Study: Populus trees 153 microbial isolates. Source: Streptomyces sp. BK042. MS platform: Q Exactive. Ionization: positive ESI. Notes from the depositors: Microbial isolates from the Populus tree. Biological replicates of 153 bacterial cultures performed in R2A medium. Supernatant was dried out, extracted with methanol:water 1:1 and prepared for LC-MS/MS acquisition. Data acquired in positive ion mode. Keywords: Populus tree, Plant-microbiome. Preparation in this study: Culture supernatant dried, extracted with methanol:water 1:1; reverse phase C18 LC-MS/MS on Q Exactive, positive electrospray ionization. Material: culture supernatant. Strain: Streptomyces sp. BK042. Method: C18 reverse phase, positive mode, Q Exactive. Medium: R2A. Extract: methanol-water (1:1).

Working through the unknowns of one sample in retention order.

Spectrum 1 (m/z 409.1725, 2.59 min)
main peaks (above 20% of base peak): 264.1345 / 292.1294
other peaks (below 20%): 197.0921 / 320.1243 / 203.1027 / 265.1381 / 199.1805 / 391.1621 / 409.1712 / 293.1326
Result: Formula candidates: C18H25N4O7+ (83% of fragment height). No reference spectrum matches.

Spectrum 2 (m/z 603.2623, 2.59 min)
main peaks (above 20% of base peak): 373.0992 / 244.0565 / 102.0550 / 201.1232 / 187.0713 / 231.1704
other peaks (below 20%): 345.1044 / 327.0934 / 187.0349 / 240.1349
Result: Small ions: 102.0550 C4H8NO2+. Formula: undetermined. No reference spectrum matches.

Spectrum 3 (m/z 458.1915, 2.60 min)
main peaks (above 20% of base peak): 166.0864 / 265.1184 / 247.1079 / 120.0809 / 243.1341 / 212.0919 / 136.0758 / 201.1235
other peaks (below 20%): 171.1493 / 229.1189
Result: Tentatively Glu-Tyr-Phe, NC(CCC(=O)O)C(=O)NC(Cc1ccc(O)cc1)C(=O)NC(Cc1ccccc1)C(=O)O or a related isomer (C23H27N3O7, [M+H]+). Class: Polypeptides.
Fragment ions: 265.1184: C13H17N2O4+; 247.1079: C13H15N2O3+; 243.1341: C11H19N2O4+; 229.1189: C10H17N2O4+; 212.0919: C10H14NO4+; 201.1235: C9H17N2O3+; 171.1493: C9H19N2O+; 166.0864: C9H12NO2+; 136.0758: C8H10NO+; 120.0809: C8H10N+
Candidates for C23H27N3O7 [M+H]+, with the chance of each: Glu-Tyr-Phe, NC(CCC(=O)O)C(=O)NC(Cc1ccc(O)cc1)C(=O)NC(Cc1ccccc1)C(=O)O 0.37; other 0.63

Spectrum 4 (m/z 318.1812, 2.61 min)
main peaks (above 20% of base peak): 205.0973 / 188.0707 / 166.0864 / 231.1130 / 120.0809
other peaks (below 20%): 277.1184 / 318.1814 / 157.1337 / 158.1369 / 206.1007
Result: [M+H]+ of C17H23N3O3; probably H-ile-trp-oh, CCC(C)C(N)C(=O)NC(Cc1c[nH]c2ccccc12)C(=O)O or a near isomer. Class: Carboxylic acids and derivatives.
Fragment ions: 318.1814: C17H24N3O3+ (precursor); 231.1130: C13H15N2O2+; 205.0973: C11H13N2O2+; 188.0707: C11H10NO2+; 166.0864: C9H12NO2+; 157.1337: C8H17N2O+; 120.0809: C8H10N+

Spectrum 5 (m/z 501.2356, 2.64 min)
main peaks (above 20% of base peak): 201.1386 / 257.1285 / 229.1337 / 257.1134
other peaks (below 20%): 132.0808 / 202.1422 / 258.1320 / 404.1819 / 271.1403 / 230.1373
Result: Tentative composition C25H33N4O7+.
Fragment ions: 404.1819: C20H26N3O6+; 271.1403: C11H19N4O4+; 257.1285: C15H17N2O2+; 257.1134: C11H17N2O5+; 229.1337: C14H17N2O+; 201.1386: C13H17N2+; 132.0808: C9H10N+

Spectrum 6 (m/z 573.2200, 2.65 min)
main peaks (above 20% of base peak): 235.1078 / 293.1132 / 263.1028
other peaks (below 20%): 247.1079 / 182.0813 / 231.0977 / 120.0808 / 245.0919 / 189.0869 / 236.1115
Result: Tentative composition C27H33N4O10+.
Fragment ions: 293.1132: C14H17N2O5+; 263.1028: C13H15N2O4+; 247.1079: C13H15N2O3+; 245.0919: C13H13N2O3+; 235.1078: C12H15N2O3+; 231.0977: C9H15N2O5+; 189.0869: C7H13N2O4+; 182.0813: C9H12NO3+; 120.0808: C8H10N+

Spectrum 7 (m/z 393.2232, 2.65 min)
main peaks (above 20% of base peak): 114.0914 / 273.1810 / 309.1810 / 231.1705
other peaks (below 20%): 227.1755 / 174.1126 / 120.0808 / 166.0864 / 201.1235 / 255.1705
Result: Precursor loses C6H10O5 to 231.1705. Formula candidates: C17H33N2O8+ (94% of fragment height). If C17H33N2O8+: peaks explained: 309.1810 C16H25N2O4+, 273.1810 C13H25N2O4+, 255.1705 C13H23N2O3+, 231.1705 C11H23N2O3+, 227.1755 C12H23N2O2+, 201.1235 C9H17N2O3+, 174.1126 C8H16NO3+, 166.0864 C9H12NO2+, 120.0808 C8H10N+, 114.0914 C6H12NO+. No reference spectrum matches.

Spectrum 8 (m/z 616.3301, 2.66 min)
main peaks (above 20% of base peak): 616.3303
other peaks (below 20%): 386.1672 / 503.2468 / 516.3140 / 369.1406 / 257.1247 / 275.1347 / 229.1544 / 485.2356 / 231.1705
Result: Tentative composition C26H46N7O10+.
Fragment ions: 616.3303: C26H46N7O10+ (precursor); 516.3140: C22H42N7O7+; 503.2468: C20H35N6O9+; 485.2356: C20H33N6O8+; 386.1672: C15H24N5O7+; 369.1406: C15H21N4O7+; 275.1347: C10H19N4O5+; 257.1247: C10H17N4O4+; 231.1705: C11H23N2O3+; 229.1544: C11H21N2O3+

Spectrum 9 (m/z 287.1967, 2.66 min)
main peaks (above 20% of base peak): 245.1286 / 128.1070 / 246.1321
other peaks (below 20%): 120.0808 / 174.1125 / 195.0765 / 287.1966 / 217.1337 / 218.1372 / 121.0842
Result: C14H27N2O4+; most likely C14H26N2O4 as [M+H]+. No structure assigned. Much of the strong signal is not assigned to this ion.

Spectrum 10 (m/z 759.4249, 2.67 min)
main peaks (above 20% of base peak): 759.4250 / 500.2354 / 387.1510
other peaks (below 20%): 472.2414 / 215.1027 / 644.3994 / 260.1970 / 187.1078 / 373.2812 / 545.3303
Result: Formula: undetermined. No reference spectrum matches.

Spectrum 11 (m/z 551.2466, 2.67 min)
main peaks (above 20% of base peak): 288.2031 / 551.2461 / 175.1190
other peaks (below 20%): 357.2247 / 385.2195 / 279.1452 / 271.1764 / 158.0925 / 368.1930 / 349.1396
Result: Small ions: 158.0925 C6H12N3O2+. Formula candidates: C24H35N6O9+ (96% of fragment height). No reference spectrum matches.

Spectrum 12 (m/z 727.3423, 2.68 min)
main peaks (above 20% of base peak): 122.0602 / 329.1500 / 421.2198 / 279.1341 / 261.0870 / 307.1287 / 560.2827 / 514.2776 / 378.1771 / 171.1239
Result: Small ions: 171.1239 C7H15N4O+, 122.0602 C7H8NO+. Formula: undetermined. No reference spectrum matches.

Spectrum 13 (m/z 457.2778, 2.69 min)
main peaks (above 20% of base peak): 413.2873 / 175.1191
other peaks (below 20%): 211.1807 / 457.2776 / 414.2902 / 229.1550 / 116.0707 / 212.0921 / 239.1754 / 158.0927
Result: Precursor loses CO2 to 413.2873. Small ions: 158.0927 C6H12N3O2+, 116.0707 C5H10NO2+. Formula: undetermined. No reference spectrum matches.

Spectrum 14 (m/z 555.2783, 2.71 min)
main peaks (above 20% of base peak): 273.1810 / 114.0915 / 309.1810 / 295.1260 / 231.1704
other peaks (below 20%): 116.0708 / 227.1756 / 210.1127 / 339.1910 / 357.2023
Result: Small ions: 116.0708 C5H10NO2+, 114.0915 C6H12NO+. Formula: undetermined. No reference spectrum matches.

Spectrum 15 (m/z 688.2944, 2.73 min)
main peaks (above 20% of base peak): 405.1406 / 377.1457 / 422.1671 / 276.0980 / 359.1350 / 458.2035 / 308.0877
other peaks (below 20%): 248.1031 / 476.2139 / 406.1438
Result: Formula: undetermined. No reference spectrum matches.
